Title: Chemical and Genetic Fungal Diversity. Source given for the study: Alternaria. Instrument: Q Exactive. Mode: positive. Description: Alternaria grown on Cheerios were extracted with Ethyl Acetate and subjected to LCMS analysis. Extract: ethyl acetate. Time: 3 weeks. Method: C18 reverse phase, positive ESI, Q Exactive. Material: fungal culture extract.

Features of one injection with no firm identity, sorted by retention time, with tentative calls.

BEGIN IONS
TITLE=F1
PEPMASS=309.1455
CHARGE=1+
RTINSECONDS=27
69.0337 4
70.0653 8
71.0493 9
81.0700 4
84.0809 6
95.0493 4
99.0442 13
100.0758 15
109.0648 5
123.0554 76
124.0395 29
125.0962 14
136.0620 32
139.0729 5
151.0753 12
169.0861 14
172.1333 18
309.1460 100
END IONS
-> By mass alone: 172.1333 C9H18NO2+, 169.0861 C9H13O3+, 136.0620 C5H6N5+, 125.0962 C8H13O+, 124.0395 C6H6NO2+, 123.0554 C6H7N2O+, 109.0648 C7H9O+, 100.0758 C5H10NO+, 99.0442 C5H7O2+, 95.0493 C6H7O+, 84.0809 C5H10N+, 81.0700 C6H9+, 71.0493 C4H7O+, 70.0653 C4H8N+. Often a marker: 136.0620 (protonated adenine); isomers are possible.

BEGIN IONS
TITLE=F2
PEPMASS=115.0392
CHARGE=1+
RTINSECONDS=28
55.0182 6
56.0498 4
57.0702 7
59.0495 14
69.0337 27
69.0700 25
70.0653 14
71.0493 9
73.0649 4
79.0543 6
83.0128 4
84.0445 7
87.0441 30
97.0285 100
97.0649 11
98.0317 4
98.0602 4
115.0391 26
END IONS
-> Losses from the precursor: H2O to 97.0285, CO to 87.0441, CH2O2 to 69.0337. By mass alone: 97.0285 C5H5O2+, 87.0441 C4H7O2+, 71.0493 C4H7O+, 69.0337 C4H5O+, 59.0495 C3H7O+, 55.0182 C3H3O+.

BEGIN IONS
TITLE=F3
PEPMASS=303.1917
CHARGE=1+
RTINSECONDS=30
70.0653 100 C4H8N+
86.0965 5 C5H12N+
113.0598 4 C6H9O2+
117.0700 5 C9H9+
145.0649 4
145.1013 29 C11H13+
166.0863 4 C9H12NO2+
171.0806 4
184.0970 24 C9H14NO3+
190.0864 3
200.1073 7 C13H14NO+
258.1481 3
271.1654 4
END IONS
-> Tentative composition C14H27N2O5+. The call may need more than this one scan.

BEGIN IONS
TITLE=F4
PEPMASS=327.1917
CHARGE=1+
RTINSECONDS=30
70.0653 100 C4H8N+
139.0728 10
164.0568 6
222.1127 10 C12H16NO3+
240.1232 21 C12H18NO4+ (C4H9NO lost)
327.1929 9 precursor
END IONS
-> Tentative composition C16H27N2O5+.

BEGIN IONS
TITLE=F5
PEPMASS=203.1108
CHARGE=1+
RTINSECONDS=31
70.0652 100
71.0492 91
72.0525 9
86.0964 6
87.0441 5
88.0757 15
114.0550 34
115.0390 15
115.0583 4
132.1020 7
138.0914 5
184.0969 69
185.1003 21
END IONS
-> C9H16NO4+; most likely C9H15NO4 as [M+H]+. No structure assigned. The selected precursor is its M+1 isotope peak.

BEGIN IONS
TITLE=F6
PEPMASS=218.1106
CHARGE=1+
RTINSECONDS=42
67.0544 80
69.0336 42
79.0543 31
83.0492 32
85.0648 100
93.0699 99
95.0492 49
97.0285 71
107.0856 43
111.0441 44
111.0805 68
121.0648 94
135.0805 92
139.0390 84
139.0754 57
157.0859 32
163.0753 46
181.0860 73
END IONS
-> C10H17O5+; most likely C10H16O5 as [M+H]+. No structure assigned. The selected precursor is its M+1 isotope peak.

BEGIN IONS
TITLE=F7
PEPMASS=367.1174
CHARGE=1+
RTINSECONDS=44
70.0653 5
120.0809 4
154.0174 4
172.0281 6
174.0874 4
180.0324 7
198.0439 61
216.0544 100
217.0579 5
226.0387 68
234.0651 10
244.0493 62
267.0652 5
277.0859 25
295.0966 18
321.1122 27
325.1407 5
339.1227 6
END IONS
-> Ranked ion formulas (unconfirmed): C13H23N2O8S+, score 0.40. Losses from the precursor: CH2O2 to 321.1122. By mass alone: 70.0653 C4H8N+.

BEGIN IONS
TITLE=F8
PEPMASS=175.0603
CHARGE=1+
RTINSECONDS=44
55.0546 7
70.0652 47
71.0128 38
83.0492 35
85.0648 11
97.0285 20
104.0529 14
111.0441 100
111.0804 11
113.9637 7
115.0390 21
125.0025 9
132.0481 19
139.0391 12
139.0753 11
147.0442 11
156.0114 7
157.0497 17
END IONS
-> Losses from the precursor: H2O to 157.0497, 2 H2O to 139.0391, C2H4O2 to 115.0390, CH2O2 + H2O to 111.0441. By mass alone: 157.0497 C7H9O4+, 115.0390 C5H7O3+, 111.0441 C6H7O2+, 97.0285 C5H5O2+, 85.0648 C5H9O+, 83.0492 C5H7O+, 71.0128 C3H3O2+, 70.0652 C4H8N+, 55.0546 C4H7+. Often a marker: 70.0652 (proline immonium); isomers are possible.

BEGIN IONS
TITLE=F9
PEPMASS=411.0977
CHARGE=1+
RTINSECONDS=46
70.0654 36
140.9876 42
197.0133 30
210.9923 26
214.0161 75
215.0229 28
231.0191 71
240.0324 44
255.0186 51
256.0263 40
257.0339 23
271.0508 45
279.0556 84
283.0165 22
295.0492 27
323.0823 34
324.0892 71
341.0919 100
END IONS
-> Losses from the precursor: C5H8O4 to 279.0556. By mass alone: 70.0654 C4H8N+. Often a marker: 70.0654 (proline immonium); isomers are possible.

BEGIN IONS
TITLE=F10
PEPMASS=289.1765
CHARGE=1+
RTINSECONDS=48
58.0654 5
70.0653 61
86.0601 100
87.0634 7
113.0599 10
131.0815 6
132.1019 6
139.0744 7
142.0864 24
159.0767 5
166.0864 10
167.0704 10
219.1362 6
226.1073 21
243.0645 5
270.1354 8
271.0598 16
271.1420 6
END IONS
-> By mass alone: 167.0704 C9H11O3+, 159.0767 C6H11N2O3+, 142.0864 C7H12NO2+, 132.1019 C6H14NO2+, 131.0815 C5H11N2O2+, 113.0599 C6H9O2+, 86.0601 C4H8NO+, 70.0653 C4H8N+, 58.0654 C3H8N+. Often a marker: 70.0653 (proline immonium); isomers are possible.

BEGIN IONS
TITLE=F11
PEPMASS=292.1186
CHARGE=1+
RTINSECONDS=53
57.0338 5 C3H5O+
70.0653 22 C4H8N+
71.0492 16 C4H7O+
81.0336 18 C5H5O+
85.0285 19 C4H5O2+
87.0442 4 C4H7O2+
96.0444 52 C5H6NO+
127.0391 18 C6H7O3+
136.0620 5
201.0912 4 C13H13O2+ (C2H5NO3 lost)
229.0862 15 C14H13O3+ (CH5NO2 lost)
239.0707 5 C15H11O3+ (2 H2O + NH3 lost)
250.1051 8
257.0810 70 C15H13O4+ (H2O + NH3 lost)
270.0428 7
275.0916 25 C15H15O5+ (NH3 lost)
288.0530 8
292.1180 100 precursor
END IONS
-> Tentative composition C15H18NO5+.

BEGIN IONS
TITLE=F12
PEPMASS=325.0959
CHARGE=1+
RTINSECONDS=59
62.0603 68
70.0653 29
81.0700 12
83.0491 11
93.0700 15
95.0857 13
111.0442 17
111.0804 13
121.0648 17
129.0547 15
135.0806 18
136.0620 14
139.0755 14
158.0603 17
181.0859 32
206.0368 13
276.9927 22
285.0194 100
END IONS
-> By mass alone: 139.0755 C8H11O2+, 135.0806 C9H11O+, 129.0547 C6H9O3+, 121.0648 C8H9O+, 111.0804 C7H11O+, 111.0442 C6H7O2+, 95.0857 C7H11+, 93.0700 C7H9+, 83.0491 C5H7O+, 81.0700 C6H9+, 70.0653 C4H8N+, 62.0603 C2H8NO+. Often a marker: 70.0653 (proline immonium); isomers are possible.

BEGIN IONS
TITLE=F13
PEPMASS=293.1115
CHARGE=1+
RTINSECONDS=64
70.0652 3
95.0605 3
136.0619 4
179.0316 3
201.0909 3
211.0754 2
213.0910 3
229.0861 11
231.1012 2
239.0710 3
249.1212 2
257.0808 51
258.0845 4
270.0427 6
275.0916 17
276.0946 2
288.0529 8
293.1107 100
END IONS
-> By mass alone: 136.0619 C5H6N5+, 95.0605 C5H7N2+, 70.0652 C4H8N+.

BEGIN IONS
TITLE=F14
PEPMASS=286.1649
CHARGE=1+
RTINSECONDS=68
70.0652 100 C4H8N+
113.0597 10 C6H9O2+
130.0652 11 C9H8N+
143.0730 4
158.0602 16
165.0547 4
174.0789 4
175.0867 12
181.0860 7 C10H13O3+
185.0710 4
199.0967 11 C10H15O4+ (C4H9NO lost)
206.0367 6
208.0338 6
260.0056 4
268.1544 20 C14H22NO4+ (H2O lost)
286.1652 30 precursor
END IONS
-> C14H24NO5+; most likely C14H23NO5 as [M+H]+. No structure assigned.

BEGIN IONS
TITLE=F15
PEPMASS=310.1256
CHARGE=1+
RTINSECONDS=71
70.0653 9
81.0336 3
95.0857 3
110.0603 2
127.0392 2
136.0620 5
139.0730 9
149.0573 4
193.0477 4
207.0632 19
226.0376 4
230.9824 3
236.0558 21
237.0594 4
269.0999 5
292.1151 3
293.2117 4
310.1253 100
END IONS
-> Losses from the precursor: H2O to 292.1151. By mass alone: 136.0620 C5H6N5+, 127.0392 C6H7O3+, 110.0603 C6H8NO+, 95.0857 C7H11+, 81.0336 C5H5O+, 70.0653 C4H8N+. Often a marker: 136.0620 (protonated adenine), 70.0653 (proline immonium); isomers are possible.
